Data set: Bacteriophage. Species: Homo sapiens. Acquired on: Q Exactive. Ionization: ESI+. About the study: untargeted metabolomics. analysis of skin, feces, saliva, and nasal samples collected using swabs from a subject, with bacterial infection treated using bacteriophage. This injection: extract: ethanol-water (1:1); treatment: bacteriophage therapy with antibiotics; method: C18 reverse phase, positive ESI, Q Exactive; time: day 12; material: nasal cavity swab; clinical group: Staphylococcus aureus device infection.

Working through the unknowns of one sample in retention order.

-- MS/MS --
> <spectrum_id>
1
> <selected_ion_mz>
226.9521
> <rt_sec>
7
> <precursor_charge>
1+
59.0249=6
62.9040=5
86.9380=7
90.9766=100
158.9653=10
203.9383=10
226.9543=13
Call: Reads as inorganic or metal-containing ion. Estimated probability 0.65.

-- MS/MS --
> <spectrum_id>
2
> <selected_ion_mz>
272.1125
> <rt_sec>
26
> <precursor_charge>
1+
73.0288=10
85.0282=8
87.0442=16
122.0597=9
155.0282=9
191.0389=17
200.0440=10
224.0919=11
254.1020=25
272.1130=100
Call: Tentative composition C12H18NO6+. Estimated probability 0.59.
Peak formulas, by exact mass: 73.0288 = C3H5O2+; 85.0282 = C4H5O2+; 87.0442 = C4H7O2+; 122.0597 = C7H8NO+; 224.0919 = C11H14NO4+ loss of CH4O2; 254.1020 = C12H16NO5+ loss of H2O; 272.1130 = C12H18NO6+ precursor

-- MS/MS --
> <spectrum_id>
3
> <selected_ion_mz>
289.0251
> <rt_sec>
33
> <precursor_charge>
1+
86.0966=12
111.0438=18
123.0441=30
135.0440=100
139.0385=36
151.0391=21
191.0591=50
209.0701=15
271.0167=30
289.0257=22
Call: Low-mass fragments fit 123.0441 C7H7O2+, 86.0966 C5H12N+.

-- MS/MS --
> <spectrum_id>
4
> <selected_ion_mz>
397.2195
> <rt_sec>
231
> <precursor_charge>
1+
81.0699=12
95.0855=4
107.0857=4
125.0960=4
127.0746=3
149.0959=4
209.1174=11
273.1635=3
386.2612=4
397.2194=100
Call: Formula candidates: C19H34NaO7+ 0.34. Low-mass fragments fit 149.0959 C10H13O+, 125.0960 C8H13O+, 107.0857 C8H11+, 95.0855 C7H11+, 81.0699 C6H9+.

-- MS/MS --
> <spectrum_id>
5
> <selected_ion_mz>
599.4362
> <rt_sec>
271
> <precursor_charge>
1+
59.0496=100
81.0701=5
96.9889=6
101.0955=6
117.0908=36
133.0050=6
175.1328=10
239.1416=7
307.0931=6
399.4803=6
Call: Tentatively PPG (10), CC(O)COC(C)COC(C)COC(C)COC(C)COC(C)COC(C)COC(C)COC(C)COC(C)CO (C30H62O11, [M+H]+). Class: Organooxygen compounds. Estimated probability 0.70.
Possible structures for C30H62O11 [M+H]+ (probability): PPG (10), CC(O)COC(C)COC(C)COC(C)COC(C)COC(C)COC(C)COC(C)COC(C)COC(C)CO, p=0.70; CC(O)COC(C)COC(C)COC(C)COC(C)COCC(C)OCC(C)OCC(C)OCC(C)OCC(C)O, p=0.05; not listed, p=0.25
Peak formulas, by exact mass: 59.0496 = C3H7O+; 81.0701 = C6H9+; 101.0955 = C6H13O+; 117.0908 = C6H13O2+; 175.1328 = C9H19O3+

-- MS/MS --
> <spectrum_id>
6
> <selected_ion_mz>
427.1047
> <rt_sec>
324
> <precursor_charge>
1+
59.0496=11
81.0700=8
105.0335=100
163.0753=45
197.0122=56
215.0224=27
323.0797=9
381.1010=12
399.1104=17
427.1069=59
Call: Losses from the precursor: CO to 399.1104. Low-mass fragments fit 81.0700 C6H9+, 59.0496 C3H7O+.

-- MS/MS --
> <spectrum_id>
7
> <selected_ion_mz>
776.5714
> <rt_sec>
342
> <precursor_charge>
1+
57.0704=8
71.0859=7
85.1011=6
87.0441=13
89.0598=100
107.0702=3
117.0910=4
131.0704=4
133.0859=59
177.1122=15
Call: Tentative composition C38H82NO14+. Estimated probability 0.50.
Possible structures for C38H78O14 [M+NH4]+ (probability): CCCCCCCCCCCCOCCOCCOCCOCCOCCOCCOCCOCCOCCOCCOCCOCCOCCO, p=0.42; not listed, p=0.58
Peak formulas, by exact mass: 57.0704 = C4H9+; 71.0859 = C5H11+; 85.1011 = C6H13+; 87.0441 = C4H7O2+; 89.0598 = C4H9O2+; 131.0704 = C6H11O3+; 133.0859 = C6H13O3+; 177.1122 = C8H17O4+

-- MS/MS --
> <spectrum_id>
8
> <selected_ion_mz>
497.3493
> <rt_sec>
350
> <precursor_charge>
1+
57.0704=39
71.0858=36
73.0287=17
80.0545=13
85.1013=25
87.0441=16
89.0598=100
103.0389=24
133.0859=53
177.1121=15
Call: Low-mass fragments fit 133.0859 C6H13O3+, 103.0389 C4H7O3+, 89.0598 C4H9O2+, 87.0441 C4H7O2+, 85.1013 C6H13+, 73.0287 C3H5O2+, 71.0858 C5H11+. Possible markers: 133.0859 (polyethylene glycol unit), 89.0598 (polyethylene glycol unit).

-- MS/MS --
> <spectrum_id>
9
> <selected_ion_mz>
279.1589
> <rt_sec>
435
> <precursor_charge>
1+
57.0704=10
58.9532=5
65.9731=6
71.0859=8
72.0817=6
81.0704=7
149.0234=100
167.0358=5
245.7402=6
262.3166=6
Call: Tentative composition C16H23O4+. The call may need more than this one scan. Estimated probability 0.78.
Possible structures for C16H22O4 [M+H]+ (probability): Dibutyl phthalate, CCCCOC(=O)c1ccccc1C(=O)OCCCC, p=0.51; Diisobutyl phthalate, CC(C)COC(=O)c1ccccc1C(=O)OCC(C)C, p=0.09; not listed, p=0.40
Peak formulas, by exact mass: 57.0704 = C4H9+; 71.0859 = C5H11+; 81.0704 = C6H9+; 149.0234 = C8H5O3+
